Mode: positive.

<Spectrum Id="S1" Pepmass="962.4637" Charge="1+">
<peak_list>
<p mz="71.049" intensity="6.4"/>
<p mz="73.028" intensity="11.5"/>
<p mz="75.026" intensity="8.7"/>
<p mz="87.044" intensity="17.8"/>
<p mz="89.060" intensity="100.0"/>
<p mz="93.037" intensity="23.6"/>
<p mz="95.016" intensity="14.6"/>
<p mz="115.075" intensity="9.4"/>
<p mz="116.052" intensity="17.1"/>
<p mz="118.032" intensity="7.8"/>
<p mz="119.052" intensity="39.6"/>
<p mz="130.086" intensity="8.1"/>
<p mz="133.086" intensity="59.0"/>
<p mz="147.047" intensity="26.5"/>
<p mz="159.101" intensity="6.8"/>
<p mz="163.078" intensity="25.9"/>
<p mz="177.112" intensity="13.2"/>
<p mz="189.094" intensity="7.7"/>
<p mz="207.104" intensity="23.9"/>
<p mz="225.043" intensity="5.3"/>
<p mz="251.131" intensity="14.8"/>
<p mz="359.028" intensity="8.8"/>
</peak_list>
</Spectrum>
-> By mass alone: 159.101 C8H15O3+, 133.086 C6H13O3+, 130.086 C6H12NO2+, 115.075 C6H11O2+, 89.060 C4H9O2+, 87.044 C4H7O2+, 73.028 C3H5O2+, 71.049 C4H7O+. Observed at 8.1 min.

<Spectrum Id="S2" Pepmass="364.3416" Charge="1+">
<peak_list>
<p mz="57.070" intensity="23.6" label="C4H9+"/>
<p mz="71.086" intensity="26.0" label="C5H11+"/>
<p mz="85.101" intensity="17.1" label="C6H13+"/>
<p mz="89.060" intensity="100.0"/>
<p mz="107.070" intensity="6.8" label="C4H11O3+"/>
<p mz="130.086" intensity="6.7"/>
<p mz="133.086" intensity="25.9"/>
<p mz="151.096" intensity="67.6" label="C6H15O4+"/>
<p mz="347.315" intensity="21.5" label="C20H43O4+ (loss of NH3)"/>
</peak_list>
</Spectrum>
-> Tentatively 2-[2-(2-tetradecoxyethoxy)ethoxy]ethanol, CCCCCCCCCCCCCCOCCOCCOCCO or a related isomer (C20H42O4, [M+NH4]+). Confidence 0.60. Observed at 8.1 min.
Structure candidates for C20H42O4 [M+NH4]+, most likely first: 2-[2-(2-tetradecoxyethoxy)ethoxy]ethanol, CCCCCCCCCCCCCCOCCOCCOCCO, p=0.60; not listed, p=0.40

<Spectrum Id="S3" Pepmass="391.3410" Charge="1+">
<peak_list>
<p mz="57.070" intensity="32.9" label="C4H9+"/>
<p mz="71.086" intensity="38.5" label="C5H11+"/>
<p mz="85.101" intensity="18.7" label="C6H13+"/>
<p mz="89.060" intensity="100.0"/>
<p mz="107.070" intensity="7.6" label="C4H11O3+"/>
<p mz="130.086" intensity="8.2"/>
<p mz="133.086" intensity="38.7"/>
<p mz="149.023" intensity="59.9"/>
<p mz="151.096" intensity="5.9" label="C6H15O4+"/>
<p mz="167.034" intensity="7.8"/>
<p mz="177.112" intensity="7.7"/>
<p mz="195.123" intensity="26.2" label="C8H19O5+ (loss of C14H28)"/>
<p mz="391.340" intensity="8.4" label="precursor"/>
</peak_list>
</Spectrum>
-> Tentatively 2-[2-[2-(2-tetradecoxyethoxy)ethoxy]ethoxy]ethanol, CCCCCCCCCCCCCCOCCOCCOCCOCCO or a related isomer (C22H46O5, [M+H]+). Confidence 0.64. Observed at 8.1 min.
Structure candidates for C22H46O5 [M+H]+, most likely first: 2-[2-[2-(2-tetradecoxyethoxy)ethoxy]ethoxy]ethanol, CCCCCCCCCCCCCCOCCOCCOCCOCCO, p=0.64; not listed, p=0.36

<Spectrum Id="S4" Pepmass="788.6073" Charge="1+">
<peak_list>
<p mz="57.070" intensity="10.2" label="C4H9+"/>
<p mz="59.049" intensity="100.0" label="C3H7O+"/>
<p mz="115.112" intensity="21.9" label="C7H15O+"/>
<p mz="117.091" intensity="9.9" label="C6H13O2+"/>
<p mz="173.153" intensity="28.7" label="C10H21O2+"/>
</peak_list>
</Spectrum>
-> Ion C40H86NO13+, likely [M+NH4]+ of C40H82O13; structure open. Likely class: Organooxygen compounds. Confidence 0.88. Observed at 8.1 min.
Structure candidates for C40H82O13 [M+NH4]+, most likely first: CCCCOCC(C)OCC(C)OCC(C)OCC(C)OCC(C)OCC(C)OCC(C)OCC(C)OCC(C)OCC(C)OCC(C)OCC(C)O, p=0.40; CCCCOC(C)COC(C)COC(C)COC(C)COC(C)COC(C)COC(C)COC(C)COC(C)COC(C)COC(C)COC(C)CO, p=0.26; not listed, p=0.34

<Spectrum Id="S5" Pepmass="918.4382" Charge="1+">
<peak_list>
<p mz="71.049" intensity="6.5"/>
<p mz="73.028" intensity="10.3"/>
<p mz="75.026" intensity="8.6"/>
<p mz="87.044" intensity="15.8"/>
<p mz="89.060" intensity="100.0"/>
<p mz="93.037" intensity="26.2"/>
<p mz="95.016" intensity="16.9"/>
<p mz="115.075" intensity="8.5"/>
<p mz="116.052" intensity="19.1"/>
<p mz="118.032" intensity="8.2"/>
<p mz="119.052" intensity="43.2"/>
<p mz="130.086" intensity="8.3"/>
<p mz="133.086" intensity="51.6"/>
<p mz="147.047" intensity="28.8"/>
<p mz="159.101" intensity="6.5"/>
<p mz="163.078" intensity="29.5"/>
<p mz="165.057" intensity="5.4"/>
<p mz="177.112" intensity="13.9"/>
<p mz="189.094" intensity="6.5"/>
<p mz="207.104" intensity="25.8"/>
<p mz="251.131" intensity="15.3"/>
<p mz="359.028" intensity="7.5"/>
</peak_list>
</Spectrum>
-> By mass alone: 159.101 C8H15O3+, 133.086 C6H13O3+, 130.086 C6H12NO2+, 115.075 C6H11O2+, 89.060 C4H9O2+, 87.044 C4H7O2+, 73.028 C3H5O2+, 71.049 C4H7O+. Observed at 8.1 min.

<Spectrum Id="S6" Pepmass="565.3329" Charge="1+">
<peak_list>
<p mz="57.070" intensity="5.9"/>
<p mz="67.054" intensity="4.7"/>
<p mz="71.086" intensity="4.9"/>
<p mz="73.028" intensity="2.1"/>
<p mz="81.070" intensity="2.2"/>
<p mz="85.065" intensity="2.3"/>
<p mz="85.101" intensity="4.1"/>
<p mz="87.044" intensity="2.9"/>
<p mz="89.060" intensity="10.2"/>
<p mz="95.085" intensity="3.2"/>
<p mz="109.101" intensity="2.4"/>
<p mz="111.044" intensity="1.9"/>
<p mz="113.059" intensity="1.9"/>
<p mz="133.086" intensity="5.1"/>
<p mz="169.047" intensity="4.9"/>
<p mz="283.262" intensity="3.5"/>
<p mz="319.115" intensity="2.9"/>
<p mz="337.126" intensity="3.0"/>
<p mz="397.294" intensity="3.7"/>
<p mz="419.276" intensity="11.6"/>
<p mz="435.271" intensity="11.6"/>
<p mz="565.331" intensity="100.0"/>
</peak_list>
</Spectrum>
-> Mass differences fit C6H10O4 to 419.276. By mass alone: 133.086 C6H13O3+, 109.101 C8H13+, 95.085 C7H11+, 89.060 C4H9O2+, 87.044 C4H7O2+, 85.101 C6H13+, 85.065 C5H9O+, 81.070 C6H9+, 73.028 C3H5O2+, 71.086 C5H11+, 67.054 C5H7+, 57.070 C4H9+. Observed at 8.1 min.

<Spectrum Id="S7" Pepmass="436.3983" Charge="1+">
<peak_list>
<p mz="57.070" intensity="30.2" label="C4H9+"/>
<p mz="69.070" intensity="7.4" label="C5H9+"/>
<p mz="71.085" intensity="31.2" label="C5H11+"/>
<p mz="83.085" intensity="6.8" label="C6H11+"/>
<p mz="85.101" intensity="22.0" label="C6H13+"/>
<p mz="87.044" intensity="16.2" label="C4H7O2+"/>
<p mz="89.060" intensity="100.0"/>
<p mz="90.063" intensity="9.5"/>
<p mz="95.085" intensity="9.1" label="C7H11+"/>
<p mz="109.101" intensity="7.6" label="C8H13+"/>
<p mz="130.086" intensity="9.2"/>
<p mz="133.086" intensity="42.3"/>
<p mz="147.117" intensity="7.5" label="C11H15+"/>
<p mz="161.132" intensity="7.2" label="C12H17+"/>
<p mz="177.112" intensity="7.6"/>
<p mz="187.148" intensity="11.4" label="C14H19+"/>
<p mz="191.107" intensity="7.6"/>
<p mz="195.122" intensity="8.9" label="C8H19O5+"/>
<p mz="239.148" intensity="9.0"/>
<p mz="247.169" intensity="7.0"/>
<p mz="377.319" intensity="8.5"/>
<p mz="391.341" intensity="16.3" label="C22H47O5+ (loss of C2H7N)"/>
</peak_list>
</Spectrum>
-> Ion C24H54NO5+, likely [M+NH4]+ of C24H50O5; structure open. Confidence 0.83. Observed at 8.1 min.
Structure candidates for C24H50O5 [M+NH4]+, most likely first: 2-[2-[2-(2-hexadecoxyethoxy)ethoxy]ethoxy]ethanol, CCCCCCCCCCCCCCCCOCCOCCOCCOCCO, p=0.49; not listed, p=0.51

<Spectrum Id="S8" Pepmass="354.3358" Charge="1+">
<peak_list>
<p mz="55.054" intensity="14.6" label="C4H7+"/>
<p mz="57.070" intensity="27.9" label="C4H9+"/>
<p mz="67.054" intensity="13.4" label="C5H7+"/>
<p mz="69.070" intensity="38.9" label="C5H9+"/>
<p mz="71.085" intensity="22.6" label="C5H11+"/>
<p mz="81.070" intensity="43.8" label="C6H9+"/>
<p mz="83.085" intensity="53.7" label="C6H11+"/>
<p mz="85.101" intensity="12.5" label="C6H13+"/>
<p mz="95.085" intensity="44.4" label="C7H11+"/>
<p mz="97.101" intensity="61.7" label="C7H13+"/>
<p mz="109.101" intensity="28.6" label="C8H13+"/>
<p mz="111.117" intensity="25.1" label="C8H15+"/>
<p mz="116.071" intensity="21.4" label="C5H10NO2+"/>
<p mz="121.101" intensity="13.9" label="C9H13+"/>
<p mz="123.117" intensity="14.5" label="C9H15+"/>
<p mz="125.132" intensity="12.5" label="C9H17+"/>
<p mz="135.117" intensity="12.5" label="C10H15+"/>
<p mz="218.868" intensity="14.1"/>
<p mz="276.873" intensity="14.8"/>
<p mz="308.899" intensity="100.0"/>
<p mz="319.299" intensity="26.1" label="C22H39O+ (loss of H2O + NH3)"/>
<p mz="331.916" intensity="31.5"/>
</peak_list>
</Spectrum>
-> The ion is C22H44NO2+. Confidence 1.00. Observed at 8.1 min.

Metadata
Source given for the study: built environment
Mass spectrometer: Q Exactive
This injection: material: metal surface swab; method: C18 positive ESI Q Exactive Plus; surface location: building_door_handle; setting: research building; extract: 50% ethanol
Title: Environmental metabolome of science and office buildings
Tags: built environment
